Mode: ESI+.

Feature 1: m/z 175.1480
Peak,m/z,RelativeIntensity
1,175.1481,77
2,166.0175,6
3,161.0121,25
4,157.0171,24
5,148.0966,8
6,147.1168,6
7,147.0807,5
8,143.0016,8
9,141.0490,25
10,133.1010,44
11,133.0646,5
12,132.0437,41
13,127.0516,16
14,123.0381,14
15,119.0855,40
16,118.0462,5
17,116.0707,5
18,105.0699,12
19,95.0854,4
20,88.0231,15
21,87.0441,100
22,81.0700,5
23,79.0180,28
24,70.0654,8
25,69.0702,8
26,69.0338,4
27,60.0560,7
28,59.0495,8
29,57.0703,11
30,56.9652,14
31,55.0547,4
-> Best ion formula, uncertain: C13H19+. It comes off at 2.3 min.

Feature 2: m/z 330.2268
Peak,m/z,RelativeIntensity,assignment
1,330.2272,13,precursor
2,315.0854,5,
3,295.1530,5,
4,287.1271,6,
5,277.1789,7,C17H25O3+ loss of 2 H2O + NH3
6,268.1618,10,
7,267.1586,100,C15H23O4+ loss of C2H9NO
8,255.1016,5,
9,253.0854,5,
10,249.1482,19,C15H21O3+ loss of C2H11NO2
11,231.1388,6,C15H19O2+ loss of C2H13NO3
12,227.1072,6,
13,211.0752,5,
14,209.1171,58,
15,197.1166,7,C11H17O3+
16,191.1065,8,
17,189.0909,8,
18,167.1065,8,C10H15O2+
19,163.0752,6,C10H11O2+
20,155.1063,5,C9H15O2+
21,151.0753,21,C9H11O2+
22,149.0961,5,C10H13O+
23,149.0596,5,C9H9O2+
24,137.0596,17,C8H9O2+
25,127.0752,5,C7H11O2+
26,125.0597,9,C7H9O2+
27,123.0804,6,C8H11O+
28,121.1011,6,C9H13+
29,111.0803,5,C7H11O+
30,109.0647,7,C7H9O+
31,107.0855,6,C8H11+
32,99.0439,9,C5H7O2+
33,97.0648,5,C6H9O+
34,95.0856,5,C7H11+
35,95.0491,7,C6H7O+
36,88.0757,7,
-> C17H32NO5+; most likely C17H28O5 as [M+NH4]+. No structure assigned. Estimated probability 0.83. It comes off at 2.3 min.
Structure candidates for C17H28O5 [M+NH4]+, most likely first: Arteether, CCOC1OC2OC3(C)CCC4C(C)CCC(C1C)C24OO3: 0.22; something else: 0.78

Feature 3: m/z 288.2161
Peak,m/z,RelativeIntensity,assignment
1,271.1439,41,
2,270.1413,92,
3,269.1855,31,
4,253.1436,81,
5,252.1308,72,
6,244.1808,25,
7,235.1333,48,
8,225.1478,33,C13H21O3+ loss of C2H9NO
9,217.1220,26,
10,210.1205,36,
11,207.1378,61,C13H19O2+ loss of C2H11NO2
12,176.9853,26,
13,167.1064,25,
14,149.0961,48,C10H13O+
15,127.0753,48,C7H11O2+
16,126.0628,54,
17,125.0959,37,C8H13O+
18,125.0596,100,C7H9O2+
19,123.0804,25,C8H11O+
20,121.1011,27,C9H13+
21,121.0648,28,C8H9O+
22,111.0803,50,C7H11O+
23,109.1011,25,C8H13+
24,109.0648,37,C7H9O+
25,107.0856,32,C8H11+
26,101.0596,29,C5H9O2+
27,99.0440,43,C5H7O2+
28,97.0647,61,C6H9O+
29,95.0854,41,C7H11+
30,95.0489,32,C6H7O+
31,93.0698,29,C7H9+
32,84.0444,51,C4H6NO+
33,83.0494,27,C5H7O+
34,81.0700,46,C6H9+
35,71.0492,31,C4H7O+
36,70.0653,28,C4H8N+
-> Best ion formula, uncertain: C15H30NO4+. This scan alone may not settle the call. Estimated probability 0.78. It comes off at 2.3 min.

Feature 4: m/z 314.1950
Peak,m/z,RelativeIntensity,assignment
1,314.1956,28,precursor
2,277.1789,14,
3,269.1378,18,C14H21O5+ loss of C2H7N
4,263.0806,8,
5,259.1699,7,
6,251.1275,9,C14H19O4+ loss of C2H9NO
7,245.0694,19,
8,209.1171,14,C12H17O3+
9,191.1066,21,
10,183.1016,11,C10H15O3+
11,165.0911,7,C10H13O2+
12,163.1118,8,C11H15O+
13,155.1065,12,C9H15O2+
14,153.0908,7,C9H13O2+
15,152.0422,8,
16,151.0753,10,C9H11O2+
17,151.0390,27,C8H7O3+
18,149.0960,7,C10H13O+
19,149.0597,17,C9H9O2+
20,133.0647,68,C9H9O+
21,127.1116,15,C8H15O+
22,127.0751,11,C7H11O2+
23,125.0959,7,C8H13O+
24,125.0596,23,C7H9O2+
25,123.0804,9,C8H11O+
26,111.0804,7,C7H11O+
27,109.0647,13,C7H9O+
28,107.0854,8,C8H11+
29,107.0490,100,C7H7O+
30,99.0440,14,C5H7O2+
31,97.0648,10,C6H9O+
32,95.0854,8,C7H11+
33,95.0491,7,C6H7O+
34,93.0698,7,C7H9+
35,81.0699,9,C6H9+
36,71.0494,12,C4H7O+
-> Best ion formula, uncertain: C16H28NO5+. Estimated probability 0.64. It comes off at 2.3 min.

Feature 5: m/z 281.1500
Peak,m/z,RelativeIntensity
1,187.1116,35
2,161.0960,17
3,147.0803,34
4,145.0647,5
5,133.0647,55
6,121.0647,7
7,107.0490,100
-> Low-mass fragments fit 121.0647 C8H9O+, 107.0490 C7H7O+. Ranked ion formulas (unconfirmed): C14H21N2O4+ 0.25. It comes off at 2.3 min.

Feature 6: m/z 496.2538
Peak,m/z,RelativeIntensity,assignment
1,281.1531,20,
2,187.1116,26,C13H15O+
3,181.0495,4,C9H9O4+
4,161.0960,6,C11H13O+
5,147.0803,10,C10H11O+
6,133.0647,20,C9H9O+
7,107.0491,100,C7H7O+
-> [M+NH4]+ of C25H34O9; a weak lead is OCC1OC(OC(CCc2ccc(O)cc2)CC(O)CCc2ccc(O)cc2)C(O)C(O)C1O or something close to it. Estimated probability 0.52. It comes off at 2.3 min.
Structure candidates for C25H34O9 [M+NH4]+, most likely first: OCC1OC(OC(CCc2ccc(O)cc2)CC(O)CCc2ccc(O)cc2)C(O)C(O)C1O: 0.52; OCC1OC(OC(CCc2ccc(O)cc2)C(O)CCCc2ccc(O)cc2)C(O)C(O)C1O: 0.06; something else: 0.42

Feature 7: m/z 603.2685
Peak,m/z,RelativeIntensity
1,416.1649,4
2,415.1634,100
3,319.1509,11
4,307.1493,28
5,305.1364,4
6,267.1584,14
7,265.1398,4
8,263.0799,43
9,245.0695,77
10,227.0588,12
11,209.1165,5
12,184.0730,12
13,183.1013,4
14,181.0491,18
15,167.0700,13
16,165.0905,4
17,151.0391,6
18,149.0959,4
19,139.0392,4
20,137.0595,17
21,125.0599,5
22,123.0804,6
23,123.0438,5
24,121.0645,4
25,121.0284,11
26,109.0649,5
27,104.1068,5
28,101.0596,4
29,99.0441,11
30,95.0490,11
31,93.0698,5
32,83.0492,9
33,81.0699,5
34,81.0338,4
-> Low-mass fragments fit 125.0599 C7H9O2+, 123.0804 C8H11O+, 123.0438 C7H7O2+, 109.0649 C7H9O+, 104.1068 C5H14NO+, 99.0441 C5H7O2+, 95.0490 C6H7O+, 83.0492 C5H7O+. It comes off at 2.4 min.

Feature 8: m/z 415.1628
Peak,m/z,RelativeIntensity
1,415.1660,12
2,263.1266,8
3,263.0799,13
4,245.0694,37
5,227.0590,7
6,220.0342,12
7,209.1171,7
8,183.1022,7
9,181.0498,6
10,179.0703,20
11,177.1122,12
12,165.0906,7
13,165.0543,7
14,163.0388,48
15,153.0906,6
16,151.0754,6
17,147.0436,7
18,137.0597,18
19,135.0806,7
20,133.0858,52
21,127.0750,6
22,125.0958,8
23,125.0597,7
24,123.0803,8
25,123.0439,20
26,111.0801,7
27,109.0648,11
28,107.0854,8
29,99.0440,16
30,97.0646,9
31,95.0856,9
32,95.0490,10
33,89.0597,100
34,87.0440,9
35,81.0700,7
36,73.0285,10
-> Low-mass fragments fit 135.0806 C9H11O+, 133.0858 C6H13O3+, 127.0750 C7H11O2+, 125.0958 C8H13O+, 125.0597 C7H9O2+, 123.0803 C8H11O+, 123.0439 C7H7O2+, 111.0801 C7H11O+, 109.0648 C7H9O+, 107.0854 C8H11+, 99.0440 C5H7O2+, 97.0646 C6H9O+, 95.0856 C7H11+, 95.0490 C6H7O+, 89.0597 C4H9O2+, 87.0440 C4H7O2+, 81.0700 C6H9+, 73.0285 C3H5O2+. Often a marker: 133.0858 (polyethylene glycol unit), 89.0597 (polyethylene glycol unit); isomers are possible. It comes off at 2.4 min.

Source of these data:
Source given for the study: environmental samples
MS platform: Q Exactive
Preparation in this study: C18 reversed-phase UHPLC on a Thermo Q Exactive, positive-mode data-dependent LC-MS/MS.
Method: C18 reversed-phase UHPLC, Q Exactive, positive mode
Project: EMP 500 Metabolomics
